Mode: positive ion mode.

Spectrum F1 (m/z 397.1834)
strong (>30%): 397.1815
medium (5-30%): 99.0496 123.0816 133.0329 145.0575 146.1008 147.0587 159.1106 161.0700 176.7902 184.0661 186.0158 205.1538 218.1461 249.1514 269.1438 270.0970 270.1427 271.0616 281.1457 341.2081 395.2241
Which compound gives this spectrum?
Tentative composition C18H30NaO8+. Another ion of the same compound would help confirm this. RT = 4.4 min

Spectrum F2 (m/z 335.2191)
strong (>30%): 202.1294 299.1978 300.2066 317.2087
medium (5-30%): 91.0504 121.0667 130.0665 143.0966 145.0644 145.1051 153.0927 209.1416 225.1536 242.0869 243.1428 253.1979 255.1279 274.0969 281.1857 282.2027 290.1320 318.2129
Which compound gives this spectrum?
Tentative composition C20H31O4+. The call may need more than this one scan. Some main peaks are unassigned, so the spectrum may be mixed. RT = 3.9 min

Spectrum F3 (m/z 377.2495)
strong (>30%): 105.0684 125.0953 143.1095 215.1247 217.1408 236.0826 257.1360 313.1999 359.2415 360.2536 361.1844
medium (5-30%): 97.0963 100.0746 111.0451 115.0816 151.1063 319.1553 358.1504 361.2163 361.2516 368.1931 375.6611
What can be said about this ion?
Ranked ion formulas (unconfirmed): C15H33N6O5+ 0.39. By mass alone: 151.1063 C5H15N2O3+. RT = 4.2 min

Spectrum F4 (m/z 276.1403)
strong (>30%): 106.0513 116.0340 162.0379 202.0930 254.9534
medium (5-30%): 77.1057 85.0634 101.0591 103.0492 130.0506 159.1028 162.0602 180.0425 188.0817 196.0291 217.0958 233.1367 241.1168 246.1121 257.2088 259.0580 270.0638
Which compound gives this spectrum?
By mass alone: 103.0492 C3H7N2O2+. RT = 2.3 min

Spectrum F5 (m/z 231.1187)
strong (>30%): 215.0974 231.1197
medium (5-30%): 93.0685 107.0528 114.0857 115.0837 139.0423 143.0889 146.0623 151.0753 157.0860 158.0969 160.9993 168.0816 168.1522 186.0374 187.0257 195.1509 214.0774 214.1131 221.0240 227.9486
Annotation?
No annotation. RT = 2.2 min

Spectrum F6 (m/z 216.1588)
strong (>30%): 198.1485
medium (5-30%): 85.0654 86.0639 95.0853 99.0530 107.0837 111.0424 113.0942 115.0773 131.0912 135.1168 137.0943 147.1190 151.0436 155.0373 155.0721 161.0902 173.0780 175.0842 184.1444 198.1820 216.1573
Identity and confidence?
Ion formula C11H22NO3+; adduct and structure open. Some main peaks are unassigned, so the spectrum may be mixed. RT = 3.6 min

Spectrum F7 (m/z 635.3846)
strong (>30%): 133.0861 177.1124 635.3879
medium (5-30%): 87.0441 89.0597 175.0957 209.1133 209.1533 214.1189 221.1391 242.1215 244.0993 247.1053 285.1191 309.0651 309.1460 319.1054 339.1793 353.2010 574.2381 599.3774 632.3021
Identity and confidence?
Likely HO-PEG14-OH, OCCOCCOCCOCCOCCOCCOCCOCCOCCOCCOCCOCCOCCOCCO (C28H58O15, [M+H]+). RT = 3.2 min

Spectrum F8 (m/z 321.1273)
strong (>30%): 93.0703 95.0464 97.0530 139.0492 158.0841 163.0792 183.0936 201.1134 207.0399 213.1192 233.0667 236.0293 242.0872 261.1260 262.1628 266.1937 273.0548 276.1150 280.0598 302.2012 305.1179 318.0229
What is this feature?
By mass alone: 139.0492 C6H7N2O2+, 93.0703 C7H9+. RT = 2.4 min

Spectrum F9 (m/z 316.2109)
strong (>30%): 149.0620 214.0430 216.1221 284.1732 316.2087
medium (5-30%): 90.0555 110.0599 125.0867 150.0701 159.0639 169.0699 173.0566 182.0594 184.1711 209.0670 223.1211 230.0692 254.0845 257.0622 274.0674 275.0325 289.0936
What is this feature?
Tentative composition C16H30NO5+. The call may need more than this one scan. Some main peaks are unassigned, so the spectrum may be mixed. RT = 2.2 min

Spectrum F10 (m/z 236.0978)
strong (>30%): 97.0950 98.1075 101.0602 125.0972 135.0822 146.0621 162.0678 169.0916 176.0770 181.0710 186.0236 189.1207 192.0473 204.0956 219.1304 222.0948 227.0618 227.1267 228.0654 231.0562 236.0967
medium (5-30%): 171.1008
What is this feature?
Neutral losses: C2H4O2 to 176.0770. RT = 4.5 min

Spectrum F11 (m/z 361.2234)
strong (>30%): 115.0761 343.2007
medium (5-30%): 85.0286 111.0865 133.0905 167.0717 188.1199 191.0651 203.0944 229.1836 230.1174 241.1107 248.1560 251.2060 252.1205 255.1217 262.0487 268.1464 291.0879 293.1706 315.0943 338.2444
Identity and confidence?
By mass alone: 115.0761 C6H11O2+, 85.0286 C4H5O2+. RT = 4.4 min

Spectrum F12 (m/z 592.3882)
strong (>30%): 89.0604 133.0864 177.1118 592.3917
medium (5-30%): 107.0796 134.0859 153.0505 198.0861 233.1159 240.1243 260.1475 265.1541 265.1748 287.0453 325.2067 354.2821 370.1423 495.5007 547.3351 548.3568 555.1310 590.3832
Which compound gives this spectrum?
By mass alone: 133.0864 C6H13O3+, 89.0604 C4H9O2+. RT = 3.1 min

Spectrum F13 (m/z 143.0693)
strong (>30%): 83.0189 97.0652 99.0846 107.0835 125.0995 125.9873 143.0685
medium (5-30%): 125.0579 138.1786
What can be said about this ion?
Tentative composition C7H11O3+. RT = 2.4 min

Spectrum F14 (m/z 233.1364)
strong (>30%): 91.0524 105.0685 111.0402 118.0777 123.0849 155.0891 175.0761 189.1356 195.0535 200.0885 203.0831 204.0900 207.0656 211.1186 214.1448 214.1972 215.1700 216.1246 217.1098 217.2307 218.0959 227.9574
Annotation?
Neutral losses: C6H6 to 155.0891. RT = 4.4 min

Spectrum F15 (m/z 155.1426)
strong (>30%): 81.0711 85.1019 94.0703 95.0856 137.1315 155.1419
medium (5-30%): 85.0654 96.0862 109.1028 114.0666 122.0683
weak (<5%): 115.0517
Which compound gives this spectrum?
C10H19O+; most likely C10H18O as [M+H]+. No structure assigned. A better scan would help confirm this. RT = 4.7 min.
Peak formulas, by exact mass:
  85.0654 = C5H9O+ loss of C5H10
  85.1019 = C6H13+ loss of C4H6O
  95.0856 = C7H11+ loss of C3H8O
  137.1315 = C10H17+ loss of H2O
  155.1419 = precursor
Chance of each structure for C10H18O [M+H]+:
  Terpinen-4-ol, CC1=CCC(O)(C(C)C)CC1 (26%)
  beta-Terpineol, C=C(C)C1CCC(C)(O)CC1 (7%)
  Neo-dihydrocarveol, C=C(C)C1CCC(C)C(O)C1 (7%)
  menthone, CC1CCC(C(C)C)C(=O)C1 (5%)
  gamma-Terpineol, CC(C)=C1CCC(C)(O)CC1 (4%)
  other (51%)

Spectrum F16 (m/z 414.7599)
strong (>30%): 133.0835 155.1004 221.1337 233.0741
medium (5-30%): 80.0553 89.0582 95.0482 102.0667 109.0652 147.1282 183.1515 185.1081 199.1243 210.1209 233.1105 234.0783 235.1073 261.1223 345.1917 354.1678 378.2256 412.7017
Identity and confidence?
By mass alone: 109.0652 C7H9O+. RT = 3.4 min

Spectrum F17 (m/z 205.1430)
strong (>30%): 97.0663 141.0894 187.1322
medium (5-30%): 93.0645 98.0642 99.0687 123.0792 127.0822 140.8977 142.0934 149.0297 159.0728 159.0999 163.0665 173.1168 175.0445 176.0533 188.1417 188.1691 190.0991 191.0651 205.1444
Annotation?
C10H21O4+; most likely C10H20O4 as [M+H]+. No structure assigned. RT = 3.0 min.
Peak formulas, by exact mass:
  123.0792 = C8H11O+ loss of C2H10O3
  141.0894 = C8H13O2+ loss of C2H8O2
  173.1168 = C9H17O3+ loss of CH4O
  187.1322 = C10H19O3+ loss of H2O
  205.1444 = precursor

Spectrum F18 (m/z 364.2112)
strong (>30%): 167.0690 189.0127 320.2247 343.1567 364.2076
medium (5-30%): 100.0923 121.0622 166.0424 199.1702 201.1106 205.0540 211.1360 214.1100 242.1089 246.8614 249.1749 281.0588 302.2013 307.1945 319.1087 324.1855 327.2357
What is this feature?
Tentative composition C18H31NNaO5+. Another ion of the same compound would help confirm this. Some main peaks are unassigned, so the spectrum may be mixed. RT = 4.6 min

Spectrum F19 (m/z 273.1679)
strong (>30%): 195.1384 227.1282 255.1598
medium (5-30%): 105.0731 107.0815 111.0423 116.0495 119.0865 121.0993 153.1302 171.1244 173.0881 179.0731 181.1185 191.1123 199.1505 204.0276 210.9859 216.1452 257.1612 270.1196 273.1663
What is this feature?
Ranked ion formulas (unconfirmed): C14H25O5+ 0.37. RT = 4.6 min

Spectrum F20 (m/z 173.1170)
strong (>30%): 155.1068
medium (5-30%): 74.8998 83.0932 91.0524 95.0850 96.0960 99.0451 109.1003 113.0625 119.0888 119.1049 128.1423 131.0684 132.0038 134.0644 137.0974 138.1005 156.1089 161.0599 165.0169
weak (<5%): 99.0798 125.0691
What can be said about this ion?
C9H17O3+; most likely C9H16O3 as [M+H]+. No structure assigned. A better scan would help confirm this. RT = 3.9 min.
Peak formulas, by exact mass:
  95.0850 = C7H11+ loss of C2H6O3
  99.0798 = C6H11O+ loss of C3H6O2
  109.1003 = C8H13+ loss of CH2O2 + H2O
  155.1068 = C9H15O2+ loss of H2O

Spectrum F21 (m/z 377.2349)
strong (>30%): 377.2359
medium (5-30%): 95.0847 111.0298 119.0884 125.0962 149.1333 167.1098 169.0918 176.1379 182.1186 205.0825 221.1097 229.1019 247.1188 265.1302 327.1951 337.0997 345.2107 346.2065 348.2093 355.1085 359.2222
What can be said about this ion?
By mass alone: 125.0962 C8H13O+, 95.0847 C7H11+. RT = 4.7 min

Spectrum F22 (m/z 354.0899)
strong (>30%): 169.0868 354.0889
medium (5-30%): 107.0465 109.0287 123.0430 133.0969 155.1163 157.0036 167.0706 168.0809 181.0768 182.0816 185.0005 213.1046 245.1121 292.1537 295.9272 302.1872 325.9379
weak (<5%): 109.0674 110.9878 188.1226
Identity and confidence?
C18H16N3O3S+; most likely C18H15N3O3S as [M+H]+. No structure assigned. RT = 4.5 min

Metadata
Sample origin: Homo sapiens
MS platform: maXis
Study design: Forensic study of skin chemistry from swabs of volunteers' hands (fingers and palm) and of their personal objects such as phones, keys and wallets. Samples come from many healthy volunteers, analysed by LC-MS/MS.
Material: skin swab, middle finger
Extract: ethanol-water (1:1)
Method: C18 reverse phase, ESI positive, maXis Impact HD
Clinical group: healthy
Title: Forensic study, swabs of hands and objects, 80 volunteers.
